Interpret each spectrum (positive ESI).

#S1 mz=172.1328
84.961	49
91.052	21
93.071	13
95.084	32
111.081	30	C7H11O+ (C2H7NO lost)
119.085	17	C9H11+ (2 H2O + NH3 lost)
123.008	14
137.095	184	C9H13O+ (H2O + NH3 lost)
143.998	20
148.109	12
148.975	19
149.939	18
154.123	406	C9H16NO+ (H2O lost)
155.106	62	C9H15O2+ (NH3 lost)
162.004	17
172.132	999	C9H18NO2+ precursor
Call: Tentatively gabapentin, NCC1(CC(=O)O)CCCCC1 (C9H17NO2, [M+H]+). The call may need more than this one scan. Eluted at 0.6 min.
Structure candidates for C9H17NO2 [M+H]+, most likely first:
  gabapentin, NCC1(CC(=O)O)CCCCC1 0.62
  none of these 0.38

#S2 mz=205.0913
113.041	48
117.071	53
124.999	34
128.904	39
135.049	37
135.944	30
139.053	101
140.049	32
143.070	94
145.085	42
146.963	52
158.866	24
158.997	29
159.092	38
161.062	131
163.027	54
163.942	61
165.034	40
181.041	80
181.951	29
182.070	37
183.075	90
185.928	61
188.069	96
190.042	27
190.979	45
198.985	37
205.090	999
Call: No formula scored well. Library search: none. Eluted at 0.7 min.

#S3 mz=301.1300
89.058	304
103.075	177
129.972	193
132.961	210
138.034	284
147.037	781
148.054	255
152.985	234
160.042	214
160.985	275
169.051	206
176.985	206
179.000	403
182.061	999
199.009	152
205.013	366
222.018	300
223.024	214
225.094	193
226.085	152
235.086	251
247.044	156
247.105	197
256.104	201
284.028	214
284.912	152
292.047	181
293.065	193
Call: By mass alone: 103.075 C5H11O2+. No formula scored well. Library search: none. Eluted at 2.5 min.

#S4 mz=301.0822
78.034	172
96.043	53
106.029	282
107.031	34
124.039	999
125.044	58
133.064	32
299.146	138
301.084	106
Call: By mass alone: 78.034 C5H4N+. Ranked ion formulas (unconfirmed): C15H13N2O5+ (64% of fragment height). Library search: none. Eluted at 2.8 min.

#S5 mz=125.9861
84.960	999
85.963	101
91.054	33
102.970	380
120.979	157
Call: Reads as calcium adduct ion (CaC3H4NO2+). Eluted at 1.5 min.

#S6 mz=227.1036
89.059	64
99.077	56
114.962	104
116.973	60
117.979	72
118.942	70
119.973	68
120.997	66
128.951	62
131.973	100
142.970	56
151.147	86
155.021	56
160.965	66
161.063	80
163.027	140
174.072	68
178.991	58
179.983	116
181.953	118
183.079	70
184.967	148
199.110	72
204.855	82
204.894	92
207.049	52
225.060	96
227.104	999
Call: Precursor loses CO to 199.110. No formula scored well. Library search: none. Eluted at 0.8 min.

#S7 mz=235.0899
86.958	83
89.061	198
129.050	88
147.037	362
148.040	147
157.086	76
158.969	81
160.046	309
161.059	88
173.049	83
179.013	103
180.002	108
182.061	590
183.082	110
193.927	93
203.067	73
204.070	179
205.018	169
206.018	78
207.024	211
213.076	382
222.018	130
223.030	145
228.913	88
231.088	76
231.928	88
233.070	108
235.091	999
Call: No formula scored well. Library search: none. Eluted at 0.9 min.

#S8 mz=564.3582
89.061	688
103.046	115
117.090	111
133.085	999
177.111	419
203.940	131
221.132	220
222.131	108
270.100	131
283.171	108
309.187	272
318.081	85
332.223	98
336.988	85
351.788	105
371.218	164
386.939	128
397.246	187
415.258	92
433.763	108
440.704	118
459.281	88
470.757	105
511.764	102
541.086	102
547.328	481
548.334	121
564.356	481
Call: Likely dodecaethylene glycol, OCCOCCOCCOCCOCCOCCOCCOCCOCCOCCOCCOCCO (C24H50O13, [M+NH4]+). Eluted at 2.2 min.

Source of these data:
Organism: Homo sapiens
Mass spectrometer: maXis
Preparation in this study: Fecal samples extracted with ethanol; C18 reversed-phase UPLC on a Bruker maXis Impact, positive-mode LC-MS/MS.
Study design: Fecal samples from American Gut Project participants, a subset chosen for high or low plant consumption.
Extract: ethanol
Material: feces
Method: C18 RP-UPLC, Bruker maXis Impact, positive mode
Dataset: AGP high/low plant consumption subset
